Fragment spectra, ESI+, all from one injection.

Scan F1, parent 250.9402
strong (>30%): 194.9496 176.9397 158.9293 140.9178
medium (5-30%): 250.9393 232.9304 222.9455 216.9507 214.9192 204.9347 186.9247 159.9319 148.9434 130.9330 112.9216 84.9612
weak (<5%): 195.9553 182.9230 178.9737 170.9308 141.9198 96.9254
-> Likely inorganic or metal-containing ion. Estimated probability 0.80. tR 0.3 min.

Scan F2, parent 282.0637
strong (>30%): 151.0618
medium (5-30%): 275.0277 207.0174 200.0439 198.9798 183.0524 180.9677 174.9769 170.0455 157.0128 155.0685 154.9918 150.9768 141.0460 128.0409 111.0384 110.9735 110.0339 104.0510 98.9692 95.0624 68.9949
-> Mass differences fit C2H8NO4P to 141.0460. Small ions: 110.0339 C4H4N3O+. Formula: undetermined. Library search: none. tR 0.6 min.

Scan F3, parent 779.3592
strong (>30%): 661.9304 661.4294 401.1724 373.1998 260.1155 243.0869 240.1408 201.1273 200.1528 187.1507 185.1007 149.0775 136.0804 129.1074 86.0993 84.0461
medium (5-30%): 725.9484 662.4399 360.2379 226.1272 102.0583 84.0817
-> Small ions: 84.0817 C5H10N+, 84.0461 C4H6NO+. Often a marker: 84.0817 (lysine or pipecolate immonium), 84.0461 (glutamate or glutamine fragment); isomers are possible. Formula: undetermined. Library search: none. tR 4.2 min.

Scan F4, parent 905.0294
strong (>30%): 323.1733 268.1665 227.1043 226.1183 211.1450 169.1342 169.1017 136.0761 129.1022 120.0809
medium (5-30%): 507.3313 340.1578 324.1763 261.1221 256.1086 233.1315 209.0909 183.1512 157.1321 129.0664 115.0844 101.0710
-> Small ions: 101.0710 C4H9N2O+. Formula: undetermined. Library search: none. tR 4.7 min.

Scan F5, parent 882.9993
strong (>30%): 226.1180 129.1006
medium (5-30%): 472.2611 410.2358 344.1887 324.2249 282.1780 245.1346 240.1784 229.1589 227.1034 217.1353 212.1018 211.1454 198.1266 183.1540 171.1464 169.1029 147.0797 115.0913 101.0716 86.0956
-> Small ions: 101.0716 C4H9N2O+, 86.0956 C5H12N+. Often a marker: 86.0956 (leucine or isoleucine immonium); isomers are possible. Formula: undetermined. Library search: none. tR 4.7 min.

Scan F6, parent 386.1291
strong (>30%): 386.1263 [precursor] 231.1241 [C12H15N4O+ (loss of C6H5NO2S)] 230.1150 229.1088 [C12H13N4O+ (loss of C6H7NO2S)]
medium (5-30%): 367.1719 320.1562 293.0724 232.1286 215.0949 202.0997 185.0282 [C8H9O3S+] 173.0580 170.0741 [C7H12N3S+] 159.0761 [C6H11N2O3+] 157.0460 156.0142 135.1227 125.0957 [C8H13O+] 111.0468 110.0318 109.1041 106.0656 [C7H8N+]
-> Likely formula C18H19N5O3S ([M+H]+, ion C18H20N5O3S+). Estimated probability 0.78. tR 5.8 min.

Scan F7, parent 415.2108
strong (>30%): 119.0853 [C9H11+]
medium (5-30%): 415.2048 157.1024 [C12H13+] 135.0817 [C9H11O+] 120.0875 117.0700 [C9H9+] 115.0582 111.0438 [C6H7O2+] 107.0861 [C8H11+] 104.0631 103.0537
weak (<5%): 357.1992 331.1901 278.1143 222.9306 212.1480 201.1362 161.1142 135.1064 131.0021 119.1176 119.0388
-> Tentatively CC(=O)OCC(=CC(=O)O)CCC1C(C=O)=CC(O)C2C(C)(C)CCCC12C (C22H32O6, [M+Na]+). Estimated probability 0.53. tR 6.1 min.
Possible structures for C22H32O6 [M+Na]+ (probability): CC(=O)OCC(=CC(=O)O)CCC1C(C=O)=CC(O)C2C(C)(C)CCCC12C, p=53% | none of these, p=47%

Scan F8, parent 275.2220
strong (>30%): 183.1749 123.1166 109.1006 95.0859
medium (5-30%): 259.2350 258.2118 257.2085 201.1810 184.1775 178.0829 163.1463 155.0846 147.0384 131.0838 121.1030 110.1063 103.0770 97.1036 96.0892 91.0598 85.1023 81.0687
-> Formula candidates: C15H31O4+, score 0.87. If right, neutral C15H30O4, [M+H]+. If C15H31O4+: main product ions: 183.1749 C12H23O+, 123.1166 C9H15+, 121.1030 C9H13+, 109.1006 C8H13+, 103.0770 C5H11O2+, 95.0859 C7H11+, 85.1023 C6H13+, 81.0687 C6H9+. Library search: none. tR 6.8 min.

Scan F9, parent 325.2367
strong (>30%): 293.2122 [C16H30NaO3+ (loss of CH4O)]
medium (5-30%): 294.2140 275.2071 237.1471 [C12H22NaO3+ (loss of C5H12O)] 186.2255 165.1279 [C11H17O+ (loss of C6H17NaO3)] 149.0974 [C10H13O+ (loss of C7H21NaO3)] 145.1022 [C11H13+ (loss of C6H21NaO4)] 131.0878 125.1003 107.0532 97.1026 [C7H13+] 95.0897 95.0520 79.0649
weak (<5%): 323.1441 150.1064 116.9833 116.0713 103.9397 94.0824 91.0534
-> A weak lead: MG 14:0, C17H34O4, [M+Na]+. Another ion of the same compound would help confirm this. Estimated probability 0.68. tR 7.5 min.

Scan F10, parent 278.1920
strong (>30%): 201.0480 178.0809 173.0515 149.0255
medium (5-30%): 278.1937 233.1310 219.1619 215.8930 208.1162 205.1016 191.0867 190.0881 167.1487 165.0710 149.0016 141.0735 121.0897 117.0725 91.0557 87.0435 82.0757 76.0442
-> Tentative composition C20H24N+. Some main peaks are unassigned, so the spectrum may be mixed. tR 12.4 min.

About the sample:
Organism or sample type: Homo sapiens
Acquired on: maXis
Study design: Untargeted LC-MS metabolomics of human breast milk samples to detect maternal drugs and dietary compounds in milk. The runs are milk samples from mothers plus blanks; there is no experimental group design.
Sample: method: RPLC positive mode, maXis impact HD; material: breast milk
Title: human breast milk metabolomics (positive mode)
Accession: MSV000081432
